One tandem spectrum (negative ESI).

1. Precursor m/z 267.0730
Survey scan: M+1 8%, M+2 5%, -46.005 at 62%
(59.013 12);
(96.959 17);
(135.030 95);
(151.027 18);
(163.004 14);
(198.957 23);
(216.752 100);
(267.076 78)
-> Losses from the precursor: C5H8O4 to 135.030. No formula scored well. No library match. Retention 173 s. Collision energy 40.

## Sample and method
Species: Triticum aestivum
Instrument: Thermo Q Exactive HF-X Orbitrap
Run details: strain: Zhoumai 22; extract: 80% methanol; material: grain; method: negative polarity, C18; cultivar: ZM22; sample source: wheat grains
Study: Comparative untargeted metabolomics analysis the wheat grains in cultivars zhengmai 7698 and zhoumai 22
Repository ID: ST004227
